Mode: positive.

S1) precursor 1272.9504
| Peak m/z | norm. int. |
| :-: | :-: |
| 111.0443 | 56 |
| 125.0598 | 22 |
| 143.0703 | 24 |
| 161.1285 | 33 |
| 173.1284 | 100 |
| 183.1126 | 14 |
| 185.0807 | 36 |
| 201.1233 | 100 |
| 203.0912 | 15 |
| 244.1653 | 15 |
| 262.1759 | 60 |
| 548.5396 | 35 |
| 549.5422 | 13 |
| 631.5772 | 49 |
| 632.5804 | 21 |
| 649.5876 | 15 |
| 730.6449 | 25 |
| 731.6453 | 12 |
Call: Fragments with one fitting formula: 125.0598 C7H9O2+, 111.0443 C6H7O2+. No formula scored well. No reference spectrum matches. RT 694 s.

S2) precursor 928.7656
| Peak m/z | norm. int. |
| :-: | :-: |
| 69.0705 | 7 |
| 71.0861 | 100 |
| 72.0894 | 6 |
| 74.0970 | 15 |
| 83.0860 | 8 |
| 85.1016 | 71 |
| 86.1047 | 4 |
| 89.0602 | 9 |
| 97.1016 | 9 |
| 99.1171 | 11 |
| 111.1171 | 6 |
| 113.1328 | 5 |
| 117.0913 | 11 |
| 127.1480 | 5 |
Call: Fragments with one fitting formula: 117.0913 C6H13O2+, 113.1328 C8H17+, 111.1171 C8H15+, 99.1171 C7H15+, 97.1016 C7H13+, 89.0602 C4H9O2+, 85.1016 C6H13+, 83.0860 C6H11+, 74.0970 C4H12N+, 71.0861 C5H11+, 69.0705 C5H9+. No formula scored well. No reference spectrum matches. RT 694 s.

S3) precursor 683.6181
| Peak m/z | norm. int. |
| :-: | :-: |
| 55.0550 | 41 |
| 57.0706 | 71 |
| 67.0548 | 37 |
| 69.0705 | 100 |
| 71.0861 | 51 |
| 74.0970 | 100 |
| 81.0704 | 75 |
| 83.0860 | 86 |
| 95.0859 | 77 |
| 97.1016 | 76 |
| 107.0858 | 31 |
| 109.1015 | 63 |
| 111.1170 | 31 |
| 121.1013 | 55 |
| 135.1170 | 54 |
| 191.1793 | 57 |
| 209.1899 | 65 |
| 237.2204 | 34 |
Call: Fragments with one fitting formula: 135.1170 C10H15+, 121.1013 C9H13+, 111.1170 C8H15+, 109.1015 C8H13+, 107.0858 C8H11+, 97.1016 C7H13+, 95.0859 C7H11+, 83.0860 C6H11+, 81.0704 C6H9+, 74.0970 C4H12N+, 71.0861 C5H11+, 69.0705 C5H9+, 67.0548 C5H7+. No formula scored well. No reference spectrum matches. RT 695 s.

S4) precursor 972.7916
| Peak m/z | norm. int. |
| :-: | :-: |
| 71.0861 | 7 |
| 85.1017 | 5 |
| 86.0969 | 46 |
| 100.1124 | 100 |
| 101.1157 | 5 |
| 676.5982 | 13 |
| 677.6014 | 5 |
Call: Fragments with one fitting formula: 100.1124 C6H14N+, 86.0969 C5H12N+, 85.1017 C6H13+, 71.0861 C5H11+. Possible markers: 86.0969 (leucine or isoleucine immonium). No formula scored well. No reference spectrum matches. RT 696 s.

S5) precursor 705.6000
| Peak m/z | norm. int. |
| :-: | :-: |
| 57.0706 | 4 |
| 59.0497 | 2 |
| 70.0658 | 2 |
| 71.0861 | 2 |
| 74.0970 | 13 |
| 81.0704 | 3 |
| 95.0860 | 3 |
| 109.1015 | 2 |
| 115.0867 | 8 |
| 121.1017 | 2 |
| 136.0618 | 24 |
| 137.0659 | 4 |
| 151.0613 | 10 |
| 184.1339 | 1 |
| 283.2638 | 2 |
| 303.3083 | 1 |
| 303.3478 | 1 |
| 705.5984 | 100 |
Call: Fragments with one fitting formula: 136.0618 C5H6N5+, 121.1017 C9H13+, 115.0867 C5H11N2O+, 109.1015 C8H13+, 95.0860 C7H11+, 81.0704 C6H9+, 74.0970 C4H12N+, 71.0861 C5H11+, 70.0658 C4H8N+, 59.0497 C3H7O+. Possible markers: 136.0618 (protonated adenine). No formula scored well. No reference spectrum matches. RT 697 s.

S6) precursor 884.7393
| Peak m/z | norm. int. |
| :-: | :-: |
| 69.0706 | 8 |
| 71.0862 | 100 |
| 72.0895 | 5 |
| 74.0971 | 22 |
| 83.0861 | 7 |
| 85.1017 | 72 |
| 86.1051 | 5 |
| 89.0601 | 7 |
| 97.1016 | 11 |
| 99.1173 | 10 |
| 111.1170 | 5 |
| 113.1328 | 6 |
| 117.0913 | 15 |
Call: Fragments with one fitting formula: 117.0913 C6H13O2+, 113.1328 C8H17+, 111.1170 C8H15+, 99.1173 C7H15+, 97.1016 C7H13+, 89.0601 C4H9O2+, 85.1017 C6H13+, 83.0861 C6H11+, 74.0971 C4H12N+, 71.0862 C5H11+, 69.0706 C5H9+. No formula scored well. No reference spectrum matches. RT 698 s.

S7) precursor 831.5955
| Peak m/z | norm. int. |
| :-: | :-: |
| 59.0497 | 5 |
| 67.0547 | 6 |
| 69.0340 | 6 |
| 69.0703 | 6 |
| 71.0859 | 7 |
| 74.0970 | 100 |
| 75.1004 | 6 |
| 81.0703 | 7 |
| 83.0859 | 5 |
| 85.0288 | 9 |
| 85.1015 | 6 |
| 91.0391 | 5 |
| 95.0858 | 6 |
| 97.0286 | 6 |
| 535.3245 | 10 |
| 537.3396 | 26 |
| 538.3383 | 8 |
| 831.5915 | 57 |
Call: Fragments with one fitting formula: 97.0286 C5H5O2+, 95.0858 C7H11+, 85.1015 C6H13+, 85.0288 C4H5O2+, 81.0703 C6H9+, 74.0970 C4H12N+, 71.0859 C5H11+, 69.0703 C5H9+, 69.0340 C4H5O+, 67.0547 C5H7+, 59.0497 C3H7O+. No formula scored well. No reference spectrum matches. RT 698 s.

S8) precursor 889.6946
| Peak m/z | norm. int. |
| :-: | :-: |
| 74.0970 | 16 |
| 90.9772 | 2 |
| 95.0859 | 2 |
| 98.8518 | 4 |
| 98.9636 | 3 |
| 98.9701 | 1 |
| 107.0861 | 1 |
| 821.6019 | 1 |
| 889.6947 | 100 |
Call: Fragments with one fitting formula: 107.0861 C8H11+, 95.0859 C7H11+, 74.0970 C4H12N+. No formula scored well. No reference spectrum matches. RT 700 s.

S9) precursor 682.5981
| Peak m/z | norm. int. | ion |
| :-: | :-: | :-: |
| 57.0706 | 54 | C4H9+ |
| 60.0451 | 66 | C2H6NO+ |
| 67.0548 | 20 | C5H7+ |
| 69.0706 | 29 | C5H9+ |
| 71.0862 | 54 | C5H11+ |
| 74.0970 | 84 | C4H12N+ |
| 81.0340 | 21 | C5H5O+ |
| 81.0705 | 50 | C6H9+ |
| 83.0861 | 26 | C6H11+ |
| 85.1017 | 28 | C6H13+ |
| 95.0860 | 48 | C7H11+ |
| 97.1016 | 23 | C7H13+ |
| 107.0494 | 22 | C7H7O+ |
| 109.1015 | 15 | C8H13+ |
| 123.0806 | 19 | C8H11O+ |
| 155.1432 | 43 | C10H19O+ |
| 664.5877 | 100 | C41H78NO5+ (loss of H2O) |
| 665.5915 | 51 |  |
Call: Probably Cer 41:2;O5, C41H79NO6, as [M+H]+. Estimated probability 0.75. RT 701 s.

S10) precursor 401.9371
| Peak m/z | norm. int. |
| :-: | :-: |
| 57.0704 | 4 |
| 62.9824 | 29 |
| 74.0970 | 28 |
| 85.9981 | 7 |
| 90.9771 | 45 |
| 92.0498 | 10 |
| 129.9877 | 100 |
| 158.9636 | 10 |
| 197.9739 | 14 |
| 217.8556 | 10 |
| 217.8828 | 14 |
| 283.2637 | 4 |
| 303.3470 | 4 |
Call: Likely inorganic or metal-containing ion. Estimated probability 0.80. RT 702 s.

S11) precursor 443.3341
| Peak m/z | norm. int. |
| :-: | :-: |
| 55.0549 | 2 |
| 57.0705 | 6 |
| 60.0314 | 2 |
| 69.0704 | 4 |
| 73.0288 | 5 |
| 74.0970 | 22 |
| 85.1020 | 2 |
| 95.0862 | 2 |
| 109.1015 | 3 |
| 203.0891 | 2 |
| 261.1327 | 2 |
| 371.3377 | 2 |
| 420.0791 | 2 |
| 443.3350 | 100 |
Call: Ion formula C23H48NaO6+; adduct and structure open. This ion alone may not settle the call. RT 703 s.

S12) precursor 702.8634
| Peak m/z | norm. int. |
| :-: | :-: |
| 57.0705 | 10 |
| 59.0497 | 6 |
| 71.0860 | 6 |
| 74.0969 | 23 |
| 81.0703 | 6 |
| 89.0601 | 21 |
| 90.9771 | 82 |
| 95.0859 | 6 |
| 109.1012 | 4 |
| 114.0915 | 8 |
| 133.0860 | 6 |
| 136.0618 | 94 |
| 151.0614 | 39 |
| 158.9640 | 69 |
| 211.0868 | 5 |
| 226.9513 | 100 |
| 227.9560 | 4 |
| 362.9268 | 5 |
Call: Fragments with one fitting formula: 136.0618 C5H6N5+, 133.0860 C6H13O3+, 114.0915 C6H12NO+, 95.0859 C7H11+, 89.0601 C4H9O2+, 81.0703 C6H9+, 74.0969 C4H12N+, 71.0860 C5H11+, 59.0497 C3H7O+, 57.0705 C4H9+. Possible markers: 136.0618 (protonated adenine), 89.0601 (polyethylene glycol unit). No formula scored well. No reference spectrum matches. RT 706 s.

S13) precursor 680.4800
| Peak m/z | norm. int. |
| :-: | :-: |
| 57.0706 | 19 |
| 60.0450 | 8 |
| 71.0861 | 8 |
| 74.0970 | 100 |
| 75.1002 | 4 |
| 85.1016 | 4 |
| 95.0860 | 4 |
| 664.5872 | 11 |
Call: Fragments with one fitting formula: 74.0970 C4H12N+, 71.0861 C5H11+, 60.0450 C2H6NO+. Formula candidates: C42H67NO4P+ (64% of fragment height). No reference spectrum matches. RT 707 s.

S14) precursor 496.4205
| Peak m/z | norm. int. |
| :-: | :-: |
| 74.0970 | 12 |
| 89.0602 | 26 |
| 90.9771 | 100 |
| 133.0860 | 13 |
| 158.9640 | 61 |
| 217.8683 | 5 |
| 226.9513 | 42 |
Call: Tentative composition C26H58NO7+. Much of the strong signal is not assigned to this ion. RT 708 s.

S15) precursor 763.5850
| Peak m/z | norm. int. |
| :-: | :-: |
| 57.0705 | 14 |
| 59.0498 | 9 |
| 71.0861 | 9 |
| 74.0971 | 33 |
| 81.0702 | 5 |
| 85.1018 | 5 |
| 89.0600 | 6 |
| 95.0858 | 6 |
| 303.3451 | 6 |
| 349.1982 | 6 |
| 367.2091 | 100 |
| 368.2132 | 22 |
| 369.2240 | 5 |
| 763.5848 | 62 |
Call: Tentative composition C47H80NaO6+. RT 711 s.

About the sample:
Source given for the study: environmental samples
Acquired on: Q Exactive HF
Preparation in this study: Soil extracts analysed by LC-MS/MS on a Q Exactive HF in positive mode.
Method: positive mode LC-MS/MS, Q Exactive HF
Setting: forest
Material: forest soil
Title: Tuebingen Forest Soil Meta-Metabolome
